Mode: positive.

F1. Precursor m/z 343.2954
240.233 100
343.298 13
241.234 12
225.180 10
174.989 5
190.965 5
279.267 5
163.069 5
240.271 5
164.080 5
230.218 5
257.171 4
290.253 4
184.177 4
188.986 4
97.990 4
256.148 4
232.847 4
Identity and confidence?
Best ion formula, uncertain: C19H39N2O3+. Observed at 313 s.
Peaks: 343.298: C19H39N2O3+ (precursor) | 240.233: C15H30NO+

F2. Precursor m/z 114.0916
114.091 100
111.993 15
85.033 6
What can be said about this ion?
Ion formula C6H12NO+; adduct and structure open. This scan alone may not settle the call. Observed at 316 s.

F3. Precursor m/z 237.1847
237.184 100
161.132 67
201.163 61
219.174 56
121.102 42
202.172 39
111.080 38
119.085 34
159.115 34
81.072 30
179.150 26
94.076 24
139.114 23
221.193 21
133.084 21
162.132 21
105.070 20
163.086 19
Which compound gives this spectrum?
Ion formula C15H25O2+; adduct and structure open. Observed at 317 s.

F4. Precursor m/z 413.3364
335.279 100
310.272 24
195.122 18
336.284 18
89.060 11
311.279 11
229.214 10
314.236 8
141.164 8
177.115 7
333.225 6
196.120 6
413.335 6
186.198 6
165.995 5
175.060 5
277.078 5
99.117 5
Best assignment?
Small ions: 141.164 C10H21+, 89.060 C4H9O2+. Candidate ion formulas, none certain: C23H45N2O4+, score 0.22. Observed at 318 s.

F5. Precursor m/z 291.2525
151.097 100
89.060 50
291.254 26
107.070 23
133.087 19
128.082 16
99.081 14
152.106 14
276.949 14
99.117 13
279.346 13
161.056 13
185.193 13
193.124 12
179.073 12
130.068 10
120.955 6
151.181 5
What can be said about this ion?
Ion C16H35O4+, likely [M+H]+ of C16H34O4; structure open. Observed at 318 s.
Candidates for C16H34O4 [M+H]+, with the chance of each: 0.30 2-[2-(2-decoxyethoxy)ethoxy]ethanol, CCCCCCCCCCOCCOCCOCCO | 0.03 2-[2-[2-(2-methylnonoxy)ethoxy]ethoxy]ethanol, CCCCCCCC(C)COCCOCCOCCO | 0.67 something else
Peaks: 291.254: C16H35O4+ (precursor) | 151.097: C6H15O4+ | 107.070: C4H11O3+ | 99.117: C7H15+ | 99.081: C6H11O+

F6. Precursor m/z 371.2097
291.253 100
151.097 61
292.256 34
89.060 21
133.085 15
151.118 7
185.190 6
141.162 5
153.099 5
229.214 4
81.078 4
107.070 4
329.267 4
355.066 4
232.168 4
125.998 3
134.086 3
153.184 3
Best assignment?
Tentatively 2-[2-(2-decoxyethoxy)ethoxy]ethyl hydrogen sulfate, CCCCCCCCCCOCCOCCOCCOS(=O)(=O)O or a related isomer (C16H34O7S, [M+H]+). Observed at 318 s.
Candidates for C16H34O7S [M+H]+, with the chance of each: 0.52 2-[2-(2-decoxyethoxy)ethoxy]ethyl hydrogen sulfate, CCCCCCCCCCOCCOCCOCCOS(=O)(=O)O | 0.48 something else
Peaks: 291.253: C16H35O4+ (loss of SO3) | 185.190: C12H25O+ | 151.097: C6H15O4+ | 133.085: C6H13O3+ | 89.060: C4H9O2+

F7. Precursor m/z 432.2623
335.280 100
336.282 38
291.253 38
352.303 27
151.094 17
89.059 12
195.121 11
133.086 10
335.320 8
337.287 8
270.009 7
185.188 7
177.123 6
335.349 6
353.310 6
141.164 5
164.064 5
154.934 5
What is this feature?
Losses from the precursor: SO3 to 352.303. Small ions: 141.164 C10H21+, 89.059 C4H9O2+. Observed at 319 s.

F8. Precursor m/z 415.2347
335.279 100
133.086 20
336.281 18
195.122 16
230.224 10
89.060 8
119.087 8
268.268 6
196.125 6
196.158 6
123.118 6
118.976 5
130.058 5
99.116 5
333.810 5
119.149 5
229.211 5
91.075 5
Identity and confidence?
Losses from the precursor: SO3 to 335.279. Small ions: 89.060 C4H9O2+. Observed at 322 s.

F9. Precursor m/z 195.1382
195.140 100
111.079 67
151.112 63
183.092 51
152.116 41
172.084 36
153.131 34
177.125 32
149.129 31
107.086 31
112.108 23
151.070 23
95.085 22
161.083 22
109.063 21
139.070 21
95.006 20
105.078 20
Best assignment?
Ion formula C12H19O2+; adduct and structure open. May be an in-source fragment. Some main peaks are unassigned, so the spectrum may be mixed. Observed at 322 s.

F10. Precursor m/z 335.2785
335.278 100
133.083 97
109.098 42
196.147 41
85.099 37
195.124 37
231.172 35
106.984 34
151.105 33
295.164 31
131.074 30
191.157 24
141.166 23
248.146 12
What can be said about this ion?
Best ion formula, uncertain: C18H39O5+. This scan alone may not settle the call. Some main peaks are unassigned, so the spectrum may be mixed. Observed at 322 s.

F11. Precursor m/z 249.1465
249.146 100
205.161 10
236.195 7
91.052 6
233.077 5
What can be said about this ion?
Ion formula C13H22NaO3+; adduct and structure open. Another ion of the same compound would help confirm this. Observed at 323 s.

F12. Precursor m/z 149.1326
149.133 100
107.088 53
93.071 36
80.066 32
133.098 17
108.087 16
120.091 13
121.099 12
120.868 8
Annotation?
Best ion formula, uncertain: C11H17+. May be an in-source fragment. Some main peaks are unassigned, so the spectrum may be mixed. Observed at 323 s.

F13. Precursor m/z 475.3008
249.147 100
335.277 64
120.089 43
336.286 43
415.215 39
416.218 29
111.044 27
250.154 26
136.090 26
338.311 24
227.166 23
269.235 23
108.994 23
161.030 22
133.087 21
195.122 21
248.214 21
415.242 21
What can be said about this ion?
Best ion formula, uncertain: C26H44NaO6+. Another ion of the same compound would help confirm this. Observed at 323 s.

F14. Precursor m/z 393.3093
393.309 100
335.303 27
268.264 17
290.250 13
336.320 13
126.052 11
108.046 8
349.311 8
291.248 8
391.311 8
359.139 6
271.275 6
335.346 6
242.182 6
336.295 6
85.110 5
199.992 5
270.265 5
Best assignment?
Best ion formula, uncertain: C21H42N2NaO3+. Another ion of the same compound would help confirm this. Observed at 326 s.

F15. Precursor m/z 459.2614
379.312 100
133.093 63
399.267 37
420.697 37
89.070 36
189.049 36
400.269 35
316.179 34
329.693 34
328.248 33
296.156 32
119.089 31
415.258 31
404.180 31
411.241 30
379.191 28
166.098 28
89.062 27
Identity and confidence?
Small ions: 89.070 C3H9N2O+. Observed at 337 s.

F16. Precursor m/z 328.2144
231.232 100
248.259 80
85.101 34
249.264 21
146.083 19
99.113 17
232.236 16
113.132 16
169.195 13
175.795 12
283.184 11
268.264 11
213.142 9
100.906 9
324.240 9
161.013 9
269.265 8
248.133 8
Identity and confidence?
Small ions: 169.195 C12H25+, 113.132 C8H17+, 85.101 C6H13+. Observed at 339 s.

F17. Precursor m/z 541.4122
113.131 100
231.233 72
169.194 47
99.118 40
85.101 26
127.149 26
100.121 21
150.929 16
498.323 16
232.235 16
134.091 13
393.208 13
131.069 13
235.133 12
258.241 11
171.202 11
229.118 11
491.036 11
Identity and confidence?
Small ions: 169.194 C12H25+, 127.149 C9H19+, 113.131 C8H17+, 99.118 C7H15+, 85.101 C6H13+. Observed at 340 s.

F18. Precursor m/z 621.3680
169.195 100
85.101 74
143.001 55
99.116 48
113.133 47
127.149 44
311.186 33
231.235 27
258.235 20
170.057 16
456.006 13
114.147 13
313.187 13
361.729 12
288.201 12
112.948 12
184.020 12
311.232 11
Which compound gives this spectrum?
Best ion formula, uncertain: C28H61O10S2+. Class: Organic sulfuric acids and derivatives. Observed at 341 s.
Candidates for C14H30O5S [2M+H]+, with the chance of each: 0.11 C12-ae1s (tentative), CCCCCCCCCCCCOCCOS(=O)(=O)O | 0.89 something else
Peaks: 313.187: C13H29O8+ | 169.195: C12H25+ | 143.001: C2H7O5S+ | 127.149: C9H19+ | 113.133: C8H17+ | 99.116: C7H15+ | 85.101: C6H13+

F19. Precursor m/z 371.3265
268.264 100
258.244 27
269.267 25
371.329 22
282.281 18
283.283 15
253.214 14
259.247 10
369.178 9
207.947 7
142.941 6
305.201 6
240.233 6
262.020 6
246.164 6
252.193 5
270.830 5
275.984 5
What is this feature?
Best ion formula, uncertain: C21H43N2O3+. Observed at 342 s.
Peaks: 371.329: C21H43N2O3+ (precursor) | 282.281: C18H36NO+ (loss of C3H7NO2) | 268.264: C17H34NO+ | 258.244: C15H32NO2+ | 253.214: C16H29O2+ | 240.233: C15H30NO+

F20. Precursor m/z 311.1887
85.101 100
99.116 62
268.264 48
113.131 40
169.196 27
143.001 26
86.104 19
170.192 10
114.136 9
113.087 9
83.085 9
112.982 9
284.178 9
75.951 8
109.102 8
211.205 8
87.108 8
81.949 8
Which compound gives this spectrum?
Small ions: 169.196 C12H25+, 109.102 C8H13+, 99.116 C7H15+, 85.101 C6H13+, 83.085 C6H11+. Observed at 346 s.

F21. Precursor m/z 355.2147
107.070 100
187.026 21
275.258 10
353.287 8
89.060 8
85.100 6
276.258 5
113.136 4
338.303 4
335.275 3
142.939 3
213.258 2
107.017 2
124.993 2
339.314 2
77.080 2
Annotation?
Best ion formula, uncertain: C16H35O6S+. Another ion of the same compound would help confirm this. Observed at 347 s.
Peaks: 275.258: C16H35O3+ (loss of SO3) | 187.026: C4H11O6S+ | 107.070: C4H11O3+ | 89.060: C4H9O2+

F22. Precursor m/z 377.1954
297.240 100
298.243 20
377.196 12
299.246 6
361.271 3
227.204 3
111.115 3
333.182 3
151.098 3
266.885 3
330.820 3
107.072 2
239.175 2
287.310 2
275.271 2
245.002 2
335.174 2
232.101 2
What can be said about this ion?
Ion C16H34NaO6S+, likely [M+Na]+ of C16H34O6S; structure open. This scan alone may not settle the call. Observed at 347 s.
Candidates for C16H34O6S [M+Na]+, with the chance of each: 0.29 2-(2-dodecoxyethoxy)ethyl hydrogen sulfate, CCCCCCCCCCCCOCCOCCOS(=O)(=O)O | 0.71 something else
Peaks: 377.196: C16H34NaO6S+ (precursor) | 297.240: C16H34NaO3+ (loss of SO3)

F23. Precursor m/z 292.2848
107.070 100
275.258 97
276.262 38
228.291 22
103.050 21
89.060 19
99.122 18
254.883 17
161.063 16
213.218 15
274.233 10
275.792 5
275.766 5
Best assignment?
Tentatively 2-(2-dodecoxyethoxy)ethanol, CCCCCCCCCCCCOCCOCCO or a related isomer (C16H34O3, [M+NH4]+). This scan alone may not settle the call. Observed at 349 s.
Candidates for C16H34O3 [M+NH4]+, with the chance of each: 0.63 2-(2-dodecoxyethoxy)ethanol, CCCCCCCCCCCCOCCOCCO | 0.37 something else
Peaks: 275.258: C16H35O3+ (loss of NH3) | 107.070: C4H11O3+

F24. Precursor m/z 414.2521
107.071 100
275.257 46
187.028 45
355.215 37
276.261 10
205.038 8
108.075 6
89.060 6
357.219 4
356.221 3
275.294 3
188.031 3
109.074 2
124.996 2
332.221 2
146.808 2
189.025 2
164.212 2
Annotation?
Ion C18H40NO7S+, likely [M+NH4]+ of C18H36O7S; structure open. Observed at 350 s.
Candidates for C18H36O7S [M+NH4]+, with the chance of each: 0.16 CCCCCCCCCCCCOCCOCCOS(=O)(=O)OC(C)=O (in silico) | 0.84 something else
Peaks: 355.215: C16H35O6S+ (loss of C2H5NO) | 275.257: C16H35O3+ | 187.028: C4H11O6S+ | 107.071: C4H11O3+ | 89.060: C4H9O2+

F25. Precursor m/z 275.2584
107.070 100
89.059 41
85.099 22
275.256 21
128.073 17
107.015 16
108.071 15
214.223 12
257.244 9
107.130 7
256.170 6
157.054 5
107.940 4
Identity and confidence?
Tentatively 2-(2-dodecoxyethoxy)ethanol, CCCCCCCCCCCCOCCOCCO or a related isomer (C16H34O3, [M+H]+). This scan alone may not settle the call. Observed at 351 s.
Candidates for C16H34O3 [M+H]+, with the chance of each: 0.52 2-(2-dodecoxyethoxy)ethanol, CCCCCCCCCCCCOCCOCCO | 0.48 something else
Peaks: 275.256: C16H35O3+ (precursor) | 107.070: C4H11O3+

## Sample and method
Organism listed for the study: Homo sapiens
Acquired on: maXis
Material: personal beauty product
Method: UPLC-Q-TOF maXis positive mode
Project: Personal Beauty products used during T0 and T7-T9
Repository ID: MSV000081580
